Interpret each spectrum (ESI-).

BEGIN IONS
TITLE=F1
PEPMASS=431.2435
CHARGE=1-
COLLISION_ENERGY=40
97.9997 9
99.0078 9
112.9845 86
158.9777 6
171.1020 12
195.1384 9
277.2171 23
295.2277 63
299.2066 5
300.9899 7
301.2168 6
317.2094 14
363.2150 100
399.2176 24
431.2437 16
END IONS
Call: No confident match or formula. The spectrum may be mixed. RT 7.9 min.

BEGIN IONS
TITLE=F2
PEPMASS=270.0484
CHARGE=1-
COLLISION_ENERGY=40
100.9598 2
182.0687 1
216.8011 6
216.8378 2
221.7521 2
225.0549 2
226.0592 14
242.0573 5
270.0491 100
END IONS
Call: Best ion formula, uncertain: C15H9O5-. What was isolated is the M+1 isotope of that ion. RT 7.9 min.

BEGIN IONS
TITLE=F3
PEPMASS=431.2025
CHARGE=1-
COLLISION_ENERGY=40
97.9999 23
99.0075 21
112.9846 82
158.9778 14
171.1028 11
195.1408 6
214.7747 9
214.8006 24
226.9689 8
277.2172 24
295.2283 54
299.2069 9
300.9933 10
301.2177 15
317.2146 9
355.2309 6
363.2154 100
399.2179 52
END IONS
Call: Reads as magnesium adduct ion (MgC15H36N2O8Cl-). Estimated probability 0.53. RT 7.9 min.

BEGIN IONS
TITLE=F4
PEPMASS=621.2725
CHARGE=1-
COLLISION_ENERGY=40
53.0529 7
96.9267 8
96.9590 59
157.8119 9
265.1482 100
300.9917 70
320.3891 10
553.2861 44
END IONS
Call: Ranked ion formulas (unconfirmed): C26H46N4O9PS- 0.51. Top candidate: [M-H]- of C26H47N4O9PS. Assuming C26H46N4O9PS-: main product ions: 300.9917 C11H10O6PS-, 96.9590 HO4S-. RT 7.9 min.

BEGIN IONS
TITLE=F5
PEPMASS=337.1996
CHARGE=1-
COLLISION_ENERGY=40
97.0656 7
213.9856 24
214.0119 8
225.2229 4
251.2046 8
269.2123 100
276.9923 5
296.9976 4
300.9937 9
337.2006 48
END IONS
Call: Best ion formula, uncertain: C17H30NaO5-. This ion alone may not settle the call. RT 8.0 min.

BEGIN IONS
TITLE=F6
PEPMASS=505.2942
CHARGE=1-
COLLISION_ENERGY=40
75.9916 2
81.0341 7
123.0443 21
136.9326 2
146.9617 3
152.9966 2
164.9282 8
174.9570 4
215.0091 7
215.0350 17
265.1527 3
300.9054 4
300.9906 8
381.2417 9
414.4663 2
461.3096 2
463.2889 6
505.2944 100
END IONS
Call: Unassigned. RT 8.0 min.

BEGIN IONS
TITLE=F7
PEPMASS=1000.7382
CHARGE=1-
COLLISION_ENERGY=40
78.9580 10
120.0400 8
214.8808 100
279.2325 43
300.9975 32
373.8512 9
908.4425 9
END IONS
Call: Best ion formula, uncertain: C59H103NO9P-. RT 8.0 min.

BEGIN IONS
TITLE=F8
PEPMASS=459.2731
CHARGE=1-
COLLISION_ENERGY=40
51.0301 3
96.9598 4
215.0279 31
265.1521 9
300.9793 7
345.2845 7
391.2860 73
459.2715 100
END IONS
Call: Best ion formula, uncertain: C25H40NaO6-. This ion alone may not settle the call. RT 8.0 min.

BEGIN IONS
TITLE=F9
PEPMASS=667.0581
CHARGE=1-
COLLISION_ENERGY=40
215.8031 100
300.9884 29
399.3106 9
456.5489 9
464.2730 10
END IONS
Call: Best ion formula, uncertain: C30H19O18-. Some main peaks are unassigned, so the spectrum may be mixed. RT 8.0 min.

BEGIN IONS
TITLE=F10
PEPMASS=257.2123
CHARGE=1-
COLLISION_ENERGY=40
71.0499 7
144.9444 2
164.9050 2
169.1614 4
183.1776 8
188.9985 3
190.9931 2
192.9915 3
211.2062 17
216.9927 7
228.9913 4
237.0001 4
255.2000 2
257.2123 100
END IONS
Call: Mass differences fit CH2O2 to 211.2062. RT 8.0 min.

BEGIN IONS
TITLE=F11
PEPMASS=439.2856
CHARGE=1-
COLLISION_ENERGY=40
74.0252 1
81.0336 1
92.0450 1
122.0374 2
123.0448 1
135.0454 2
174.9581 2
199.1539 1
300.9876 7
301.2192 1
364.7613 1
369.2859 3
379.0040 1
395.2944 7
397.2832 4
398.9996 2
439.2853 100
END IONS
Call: No annotation. RT 8.1 min.

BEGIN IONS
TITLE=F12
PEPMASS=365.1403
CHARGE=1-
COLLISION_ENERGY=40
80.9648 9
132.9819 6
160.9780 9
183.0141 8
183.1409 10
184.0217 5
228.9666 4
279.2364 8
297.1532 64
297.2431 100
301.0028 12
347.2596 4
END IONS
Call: Best ion formula, uncertain: C17H26NaO5S-. This ion alone may not settle the call. Some main peaks are unassigned, so the spectrum may be mixed. The spectrum may be mixed. RT 8.1 min.

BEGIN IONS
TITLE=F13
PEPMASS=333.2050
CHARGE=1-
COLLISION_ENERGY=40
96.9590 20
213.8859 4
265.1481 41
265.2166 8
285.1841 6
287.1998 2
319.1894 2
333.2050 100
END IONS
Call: Best ion formula, uncertain: C20H29O4-. RT 8.1 min.

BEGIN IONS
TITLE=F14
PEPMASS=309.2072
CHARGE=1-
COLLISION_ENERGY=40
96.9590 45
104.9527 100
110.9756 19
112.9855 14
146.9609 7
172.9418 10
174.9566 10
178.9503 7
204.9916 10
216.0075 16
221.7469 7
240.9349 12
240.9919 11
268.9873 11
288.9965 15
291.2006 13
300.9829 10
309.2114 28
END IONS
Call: Best ion formula, uncertain: C18H29O4-. The call may need more than this one scan. Some main peaks are unassigned, so the spectrum may be mixed. The spectrum may be mixed. RT 8.1 min.

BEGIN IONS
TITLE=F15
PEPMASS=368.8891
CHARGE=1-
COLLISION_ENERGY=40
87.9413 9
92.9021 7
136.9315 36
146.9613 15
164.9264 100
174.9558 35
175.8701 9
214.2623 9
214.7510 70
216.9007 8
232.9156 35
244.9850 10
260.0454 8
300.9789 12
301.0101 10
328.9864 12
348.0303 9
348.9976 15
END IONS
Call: Likely inorganic or metal-containing ion. Estimated probability 0.80. The spectrum may be mixed. RT 8.1 min.

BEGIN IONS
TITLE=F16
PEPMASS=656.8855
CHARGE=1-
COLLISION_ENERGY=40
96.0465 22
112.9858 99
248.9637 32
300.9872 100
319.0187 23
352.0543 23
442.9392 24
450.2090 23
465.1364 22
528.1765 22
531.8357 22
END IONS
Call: Likely inorganic or metal-containing ion. This scan alone may not settle the call. Estimated probability 0.78. RT 8.1 min.

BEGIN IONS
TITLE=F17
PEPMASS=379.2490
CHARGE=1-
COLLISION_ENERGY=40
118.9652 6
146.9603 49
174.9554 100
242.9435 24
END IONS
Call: Best ion formula, uncertain: C22H35O5-. Some main peaks are unassigned, so the spectrum may be mixed. The spectrum may be mixed. RT 8.1 min.

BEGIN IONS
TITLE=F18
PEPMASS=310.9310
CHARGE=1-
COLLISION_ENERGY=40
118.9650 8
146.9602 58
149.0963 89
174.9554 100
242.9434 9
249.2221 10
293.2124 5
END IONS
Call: Likely inorganic or metal-containing ion. Estimated probability 0.80. The spectrum may be mixed. RT 8.2 min.

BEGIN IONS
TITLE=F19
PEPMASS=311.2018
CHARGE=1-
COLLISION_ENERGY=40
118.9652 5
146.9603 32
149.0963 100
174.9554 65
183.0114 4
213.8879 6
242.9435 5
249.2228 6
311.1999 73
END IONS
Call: Best ion formula, uncertain: C21H27O2-. Estimated probability 0.56. The spectrum may be mixed. RT 8.2 min.
Possible structures for C21H28O2 [M-H]- (probability): 4-tert-butyl-2-[(5-tert-butyl-2-hydroxyphenyl)methyl]phenol, CC(C)(C)c1ccc(O)c(Cc2cc(C(C)(C)C)ccc2O)c1 0.16 | 2-[(3,5-diethyl-2-hydroxyphenyl)methyl]-4,6-diethylphenol, CCc1cc(CC)c(O)c(Cc2cc(CC)cc(CC)c2O)c1 0.08 | 2-tert-butyl-6-[(3-tert-butyl-2-hydroxyphenyl)methyl]phenol, CC(C)(C)c1cccc(Cc2cccc(C(C)(C)C)c2O)c1O 0.05 | Cc1cc(O)c(C(C)C)cc1Cc1cc(C(C)C)c(O)cc1C 0.04 | not listed 0.67
Peak assignments: 311.1999 C21H27O2- (precursor) | 149.0963 C10H13O-

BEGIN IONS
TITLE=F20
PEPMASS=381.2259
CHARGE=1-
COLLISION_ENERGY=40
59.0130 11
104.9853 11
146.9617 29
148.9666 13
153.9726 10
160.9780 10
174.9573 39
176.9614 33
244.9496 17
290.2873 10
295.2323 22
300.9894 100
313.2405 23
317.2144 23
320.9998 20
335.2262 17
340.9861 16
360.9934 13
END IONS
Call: Best ion formula, uncertain: C19H34NaO6-. This ion alone may not settle the call. Some main peaks are unassigned, so the spectrum may be mixed. The spectrum may be mixed. RT 8.2 min.

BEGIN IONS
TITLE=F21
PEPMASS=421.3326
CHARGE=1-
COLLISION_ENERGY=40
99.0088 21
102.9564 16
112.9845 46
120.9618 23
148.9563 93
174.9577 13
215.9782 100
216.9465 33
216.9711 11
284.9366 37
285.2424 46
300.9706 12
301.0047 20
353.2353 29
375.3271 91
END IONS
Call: The ion is C26H45O4-. This ion alone may not settle the call. Some main peaks are unassigned, so the spectrum may be mixed. RT 8.2 min.

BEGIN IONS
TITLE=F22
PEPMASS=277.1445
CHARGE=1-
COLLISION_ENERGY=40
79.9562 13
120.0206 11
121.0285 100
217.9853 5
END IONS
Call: Ranked ion formulas (unconfirmed): C16H21O4- 0.89. Top candidate: [M-H]- of C16H22O4. RT 8.2 min.

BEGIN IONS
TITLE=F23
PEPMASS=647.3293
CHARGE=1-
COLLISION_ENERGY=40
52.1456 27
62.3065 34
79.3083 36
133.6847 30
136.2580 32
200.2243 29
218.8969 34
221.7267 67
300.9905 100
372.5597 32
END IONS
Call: Best ion formula, uncertain: C31H51O14-. This ion alone may not settle the call. Some main peaks are unassigned, so the spectrum may be mixed. The spectrum may be mixed. RT 8.2 min.

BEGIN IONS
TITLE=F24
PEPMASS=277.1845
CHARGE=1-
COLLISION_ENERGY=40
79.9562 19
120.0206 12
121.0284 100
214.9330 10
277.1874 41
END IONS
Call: Ranked ion formulas (unconfirmed): C14H29O3S- 0.45. The spectrum may be mixed. RT 8.3 min.

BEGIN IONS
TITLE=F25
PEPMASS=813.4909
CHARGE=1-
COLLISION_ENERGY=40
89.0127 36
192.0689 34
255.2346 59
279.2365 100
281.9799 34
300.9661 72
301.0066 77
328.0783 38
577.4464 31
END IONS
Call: Best ion formula, uncertain: C43H74O12P-. This ion alone may not settle the call. RT 8.3 min.

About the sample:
Sample origin: Triticum aestivum
Instrument: Thermo Q Exactive HF-X Orbitrap
Study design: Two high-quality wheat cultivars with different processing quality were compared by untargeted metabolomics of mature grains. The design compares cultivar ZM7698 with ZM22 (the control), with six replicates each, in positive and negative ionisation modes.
Extract: 80% methanol
Strain: Zhoumai 22
Method: negative polarity, C18
Material: grain
Sample metadata: sample source: wheat grains
Data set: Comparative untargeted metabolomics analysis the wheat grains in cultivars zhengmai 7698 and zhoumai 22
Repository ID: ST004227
